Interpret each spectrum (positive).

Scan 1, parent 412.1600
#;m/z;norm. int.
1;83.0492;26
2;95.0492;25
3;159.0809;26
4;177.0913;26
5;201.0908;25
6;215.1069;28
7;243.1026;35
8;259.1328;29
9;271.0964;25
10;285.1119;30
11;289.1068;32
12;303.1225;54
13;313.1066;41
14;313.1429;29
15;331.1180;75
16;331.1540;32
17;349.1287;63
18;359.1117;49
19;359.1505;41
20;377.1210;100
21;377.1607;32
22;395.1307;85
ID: Best ion formula, uncertain: C19H26NO9+. A better scan would help confirm this. (p = 0.82). RT 3.7 min.
Fragment ions: 83.0492 C5H7O+ | 95.0492 C6H7O+ | 159.0809 C11H11O+ | 177.0913 C11H13O2+ | 201.0908 C13H13O2+ | 215.1069 C14H15O2+ | 243.1026 C15H15O3+ | 259.1328 C16H19O3+ | 271.0964 C16H15O4+ | 285.1119 C17H17O4+ | 289.1068 C16H17O5+ | 303.1225 C17H19O5+ | 313.1066 C18H17O5+ (loss of CH9NO4) | 331.1180 C18H19O6+ (loss of CH7NO3) | 349.1287 C18H21O7+ (loss of CH5NO2) | 359.1117 C19H19O7+ (loss of 2 H2O + NH3) | 377.1210 C19H21O8+ (loss of H2O + NH3)

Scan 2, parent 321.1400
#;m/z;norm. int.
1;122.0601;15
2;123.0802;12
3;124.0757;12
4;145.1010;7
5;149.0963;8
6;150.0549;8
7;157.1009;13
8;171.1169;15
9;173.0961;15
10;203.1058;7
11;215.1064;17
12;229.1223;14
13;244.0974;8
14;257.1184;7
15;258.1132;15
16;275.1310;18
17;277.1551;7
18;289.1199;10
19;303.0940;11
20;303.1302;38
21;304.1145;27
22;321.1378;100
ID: Losses from the precursor: NH3 to 304.1145, H2O to 303.1302. By mass alone: 157.1009 C12H13+. Formula: undetermined. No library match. RT 3.7 min.

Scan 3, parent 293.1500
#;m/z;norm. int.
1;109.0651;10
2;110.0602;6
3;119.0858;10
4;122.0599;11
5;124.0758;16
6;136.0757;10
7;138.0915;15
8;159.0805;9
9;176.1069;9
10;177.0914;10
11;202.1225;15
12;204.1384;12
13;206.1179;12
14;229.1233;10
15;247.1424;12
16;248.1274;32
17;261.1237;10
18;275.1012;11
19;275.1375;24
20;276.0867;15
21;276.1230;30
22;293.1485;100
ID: Ion C15H21N2O4+, likely [M+H]+ of C15H20N2O4; structure open. (p = 0.83). RT 3.7 min.
Fragment ions: 109.0651 C7H9O+ | 110.0602 C6H8NO+ | 119.0858 C9H11+ | 122.0599 C7H8NO+ | 124.0758 C7H10NO+ | 136.0757 C8H10NO+ | 138.0915 C8H12NO+ | 159.0805 C11H11O+ | 176.1069 C11H14NO+ | 177.0914 C11H13O2+ | 202.1225 C13H16NO+ (loss of C2H5NO3) | 204.1384 C13H18NO+ (loss of C2H3NO3) | 206.1179 C12H16NO2+ (loss of C3H5NO2) | 247.1424 C14H19N2O2+ (loss of CH2O2) | 248.1274 C14H18NO3+ (loss of CH3NO) | 261.1237 C14H17N2O3+ (loss of CH4O) | 275.1375 C15H19N2O3+ (loss of H2O) | 276.1230 C15H18NO4+ (loss of NH3) | 293.1485 C15H21N2O4+ (precursor)

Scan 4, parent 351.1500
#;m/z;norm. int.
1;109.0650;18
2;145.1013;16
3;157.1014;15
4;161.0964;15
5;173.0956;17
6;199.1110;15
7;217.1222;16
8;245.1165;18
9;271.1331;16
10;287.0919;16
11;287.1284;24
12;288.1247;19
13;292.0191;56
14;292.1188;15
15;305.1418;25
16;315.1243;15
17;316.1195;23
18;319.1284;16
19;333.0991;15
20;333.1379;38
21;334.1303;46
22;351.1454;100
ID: By mass alone: 157.1014 C12H13+, 145.1013 C11H13+. Formula: undetermined. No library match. RT 3.7 min.

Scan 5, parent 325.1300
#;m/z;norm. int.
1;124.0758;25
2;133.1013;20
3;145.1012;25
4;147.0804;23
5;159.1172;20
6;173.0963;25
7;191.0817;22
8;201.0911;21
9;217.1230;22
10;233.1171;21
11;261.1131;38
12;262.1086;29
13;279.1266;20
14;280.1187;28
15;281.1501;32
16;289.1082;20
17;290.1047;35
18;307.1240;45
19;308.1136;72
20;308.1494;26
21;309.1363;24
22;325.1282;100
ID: Probably not a sample metabolite as such: calcium adduct ion, CaC13H23N3O4+. (p = 0.70). RT 3.7 min.

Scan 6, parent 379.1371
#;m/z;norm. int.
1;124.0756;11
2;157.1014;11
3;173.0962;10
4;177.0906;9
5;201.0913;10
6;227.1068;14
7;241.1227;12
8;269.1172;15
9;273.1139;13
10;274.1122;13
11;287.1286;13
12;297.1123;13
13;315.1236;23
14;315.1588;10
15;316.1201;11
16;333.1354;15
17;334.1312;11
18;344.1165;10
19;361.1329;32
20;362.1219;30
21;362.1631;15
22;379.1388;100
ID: Ion C19H23O8+, likely [M+H]+ of C19H22O8; structure open. A better scan would help confirm this. (p = 0.72). RT 3.8 min.
Fragment ions: 157.1014 C12H13+ | 173.0962 C12H13O+ | 177.0906 C11H13O2+ | 201.0913 C13H13O2+ | 227.1068 C15H15O2+ | 241.1227 C16H17O2+ | 269.1172 C17H17O3+ | 273.1139 C16H17O4+ | 287.1286 C17H19O4+ (loss of C2H4O4) | 297.1123 C18H17O4+ (loss of CH6O4) | 315.1236 C18H19O5+ (loss of CH2O2 + H2O) | 333.1354 C18H21O6+ (loss of CH2O2) | 379.1388 C19H23O8+ (precursor)

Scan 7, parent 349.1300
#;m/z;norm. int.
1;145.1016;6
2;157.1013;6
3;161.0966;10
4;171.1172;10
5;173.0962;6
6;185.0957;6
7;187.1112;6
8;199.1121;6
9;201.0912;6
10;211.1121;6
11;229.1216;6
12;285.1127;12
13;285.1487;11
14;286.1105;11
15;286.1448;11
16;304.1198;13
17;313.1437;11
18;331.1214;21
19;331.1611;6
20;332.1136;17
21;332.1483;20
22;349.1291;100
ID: Best ion formula, uncertain: C18H21O7+. A better scan would help confirm this. RT 3.8 min.

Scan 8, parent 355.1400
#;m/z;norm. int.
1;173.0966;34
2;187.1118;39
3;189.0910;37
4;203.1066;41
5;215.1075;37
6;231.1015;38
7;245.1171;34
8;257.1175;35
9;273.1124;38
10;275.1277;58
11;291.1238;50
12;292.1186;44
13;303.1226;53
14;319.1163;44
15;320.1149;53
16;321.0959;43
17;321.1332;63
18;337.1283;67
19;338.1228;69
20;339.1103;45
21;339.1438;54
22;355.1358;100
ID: Likely metal adduct ion. (p = 0.67). RT 3.8 min.

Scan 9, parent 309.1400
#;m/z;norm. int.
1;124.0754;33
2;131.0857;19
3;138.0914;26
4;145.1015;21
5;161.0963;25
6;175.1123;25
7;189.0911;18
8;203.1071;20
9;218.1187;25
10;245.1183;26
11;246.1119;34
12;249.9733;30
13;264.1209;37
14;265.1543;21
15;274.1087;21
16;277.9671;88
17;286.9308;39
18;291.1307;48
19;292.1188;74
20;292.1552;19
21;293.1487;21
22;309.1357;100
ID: Losses from the precursor: H2O to 291.1307. By mass alone: 145.1015 C11H13+, 131.0857 C10H11+. Formula: undetermined. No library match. RT 3.8 min.

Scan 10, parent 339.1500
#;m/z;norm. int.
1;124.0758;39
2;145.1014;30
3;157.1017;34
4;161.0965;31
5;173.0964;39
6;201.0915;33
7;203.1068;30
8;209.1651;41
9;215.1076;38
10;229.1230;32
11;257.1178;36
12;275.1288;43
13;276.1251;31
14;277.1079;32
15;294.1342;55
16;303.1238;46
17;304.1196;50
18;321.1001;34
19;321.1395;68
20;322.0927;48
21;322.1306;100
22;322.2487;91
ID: Probably not a sample metabolite as such: calcium adduct ion, CaC13H31O5S+. (p = 0.55). RT 3.8 min.

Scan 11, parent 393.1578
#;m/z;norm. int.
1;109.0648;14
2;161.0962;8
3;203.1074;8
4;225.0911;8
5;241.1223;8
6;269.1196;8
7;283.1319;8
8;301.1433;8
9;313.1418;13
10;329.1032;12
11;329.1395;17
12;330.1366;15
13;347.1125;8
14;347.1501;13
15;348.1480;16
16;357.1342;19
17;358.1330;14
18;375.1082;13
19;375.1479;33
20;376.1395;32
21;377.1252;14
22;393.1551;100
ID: Losses from the precursor: H2O to 375.1479. Formula: undetermined. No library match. RT 3.8 min.

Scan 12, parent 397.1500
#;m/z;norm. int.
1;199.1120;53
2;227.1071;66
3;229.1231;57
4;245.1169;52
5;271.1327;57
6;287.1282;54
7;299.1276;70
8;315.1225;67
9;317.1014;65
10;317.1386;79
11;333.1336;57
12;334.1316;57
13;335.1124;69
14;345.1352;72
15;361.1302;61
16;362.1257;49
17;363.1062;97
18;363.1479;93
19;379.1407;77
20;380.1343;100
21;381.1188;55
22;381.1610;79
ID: Probably not a sample metabolite as such: calcium adduct ion, CaC16H30O7Na+. (p = 0.69). RT 3.8 min.

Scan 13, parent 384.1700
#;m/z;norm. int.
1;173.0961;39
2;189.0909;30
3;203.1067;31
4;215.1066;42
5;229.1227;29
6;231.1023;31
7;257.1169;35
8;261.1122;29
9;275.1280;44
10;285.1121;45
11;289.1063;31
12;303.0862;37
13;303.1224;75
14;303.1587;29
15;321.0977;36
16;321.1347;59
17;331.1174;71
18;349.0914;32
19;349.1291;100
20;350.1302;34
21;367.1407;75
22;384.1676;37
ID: Probably not a sample metabolite as such: calcium adduct ion, CaC18H29N2O3Na+. (p = 0.63). RT 3.8 min.

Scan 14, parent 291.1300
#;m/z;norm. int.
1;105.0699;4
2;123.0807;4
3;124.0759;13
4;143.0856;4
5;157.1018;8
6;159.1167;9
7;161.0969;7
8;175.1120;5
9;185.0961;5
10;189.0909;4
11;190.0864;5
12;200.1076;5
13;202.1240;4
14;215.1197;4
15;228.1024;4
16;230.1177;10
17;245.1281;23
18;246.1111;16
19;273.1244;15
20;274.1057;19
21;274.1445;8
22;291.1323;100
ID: Probably not a sample metabolite as such: calcium adduct ion, CaC12H27O3S+. (p = 0.54). RT 3.8 min.

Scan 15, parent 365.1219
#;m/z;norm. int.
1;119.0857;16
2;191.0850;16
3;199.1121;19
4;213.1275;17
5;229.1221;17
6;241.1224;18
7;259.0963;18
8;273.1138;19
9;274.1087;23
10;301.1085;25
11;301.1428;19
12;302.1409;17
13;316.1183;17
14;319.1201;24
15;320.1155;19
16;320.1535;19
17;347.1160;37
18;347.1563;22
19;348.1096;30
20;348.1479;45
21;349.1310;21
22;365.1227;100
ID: Best ion formula, uncertain: C18H21O8+. RT 3.8 min.

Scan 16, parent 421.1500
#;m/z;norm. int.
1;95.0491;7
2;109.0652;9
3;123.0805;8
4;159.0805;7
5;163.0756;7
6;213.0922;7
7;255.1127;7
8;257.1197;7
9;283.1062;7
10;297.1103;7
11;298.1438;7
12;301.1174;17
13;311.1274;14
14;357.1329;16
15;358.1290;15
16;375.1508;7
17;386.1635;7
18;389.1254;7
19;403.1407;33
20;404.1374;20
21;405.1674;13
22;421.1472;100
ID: Best ion formula, uncertain: C21H25O9+. (p = 0.58). RT 3.8 min.
Fragment ions: 95.0491 C6H7O+ | 109.0652 C7H9O+ | 123.0805 C8H11O+ | 159.0805 C11H11O+ | 163.0756 C10H11O2+ | 213.0922 C14H13O2+ | 297.1103 C18H17O4+ | 311.1274 C19H19O4+ | 357.1329 C20H21O6+ (loss of CH2O2 + H2O) | 389.1254 C20H21O8+ (loss of CH4O) | 403.1407 C21H23O8+ (loss of H2O) | 421.1472 C21H25O9+ (precursor)

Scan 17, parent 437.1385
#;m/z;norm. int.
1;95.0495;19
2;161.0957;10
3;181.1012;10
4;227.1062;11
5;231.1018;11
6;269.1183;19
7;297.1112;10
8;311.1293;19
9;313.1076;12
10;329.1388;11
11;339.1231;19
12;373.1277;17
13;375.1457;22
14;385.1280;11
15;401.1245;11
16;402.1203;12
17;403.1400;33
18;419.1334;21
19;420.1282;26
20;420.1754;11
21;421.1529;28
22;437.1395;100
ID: Formula: undetermined. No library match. RT 3.8 min.

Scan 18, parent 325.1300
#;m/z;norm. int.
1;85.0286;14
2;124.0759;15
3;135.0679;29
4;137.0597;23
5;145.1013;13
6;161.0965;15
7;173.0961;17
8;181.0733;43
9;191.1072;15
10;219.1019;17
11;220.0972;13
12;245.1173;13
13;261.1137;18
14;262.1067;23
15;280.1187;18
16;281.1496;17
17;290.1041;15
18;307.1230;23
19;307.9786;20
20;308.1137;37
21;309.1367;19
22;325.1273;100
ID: Probably not a sample metabolite as such: calcium adduct ion, CaC13H23N3O4+. (p = 0.55). RT 3.8 min.

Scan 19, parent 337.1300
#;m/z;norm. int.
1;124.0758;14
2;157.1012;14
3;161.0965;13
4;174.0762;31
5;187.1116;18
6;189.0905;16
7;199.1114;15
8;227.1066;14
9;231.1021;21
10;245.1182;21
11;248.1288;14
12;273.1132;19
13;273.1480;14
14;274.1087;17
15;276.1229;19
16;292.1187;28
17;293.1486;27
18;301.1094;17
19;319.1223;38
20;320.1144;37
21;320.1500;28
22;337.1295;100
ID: Losses from the precursor: 2 H2O to 301.1094, CH2O2 + H2O to 273.1132. By mass alone: 157.1012 C12H13+. Formula: undetermined. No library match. RT 3.8 min.

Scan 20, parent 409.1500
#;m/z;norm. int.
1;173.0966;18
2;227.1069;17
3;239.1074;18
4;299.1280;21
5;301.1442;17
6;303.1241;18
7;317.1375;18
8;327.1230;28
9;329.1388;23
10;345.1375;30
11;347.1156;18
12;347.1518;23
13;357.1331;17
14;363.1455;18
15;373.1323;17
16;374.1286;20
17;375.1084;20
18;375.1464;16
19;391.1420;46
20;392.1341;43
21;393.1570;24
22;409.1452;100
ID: Losses from the precursor: H2O to 391.1420, CH2O2 to 363.1455. Formula: undetermined. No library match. RT 3.9 min.

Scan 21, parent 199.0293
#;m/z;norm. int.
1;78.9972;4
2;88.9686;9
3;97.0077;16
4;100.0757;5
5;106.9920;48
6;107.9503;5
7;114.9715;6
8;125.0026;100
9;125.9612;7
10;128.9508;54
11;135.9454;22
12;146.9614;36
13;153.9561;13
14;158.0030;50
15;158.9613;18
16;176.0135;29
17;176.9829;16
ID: Likely inorganic or metal-containing ion. A better scan would help confirm this. (p = 0.78). RT 3.9 min.

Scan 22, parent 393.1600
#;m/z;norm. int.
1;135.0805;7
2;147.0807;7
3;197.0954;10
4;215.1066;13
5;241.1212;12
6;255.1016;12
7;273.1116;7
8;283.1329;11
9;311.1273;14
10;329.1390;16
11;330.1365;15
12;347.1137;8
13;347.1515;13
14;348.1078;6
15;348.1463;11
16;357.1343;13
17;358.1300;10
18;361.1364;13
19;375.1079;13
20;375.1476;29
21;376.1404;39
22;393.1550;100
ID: Formula: undetermined. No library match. RT 3.9 min.

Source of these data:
Source given for the study: environmental samples
MS platform: Q Exactive
Preparation in this study: Seawater extracted on PPL solid-phase cartridges, eluted with methanol; LC-MS/MS in positive mode on a Q Exactive.
Material: seawater dissolved organic matter
Method: positive mode
Extract: PPL solid-phase extraction
Title: Marine DOM Hawaii K-Bay Survey
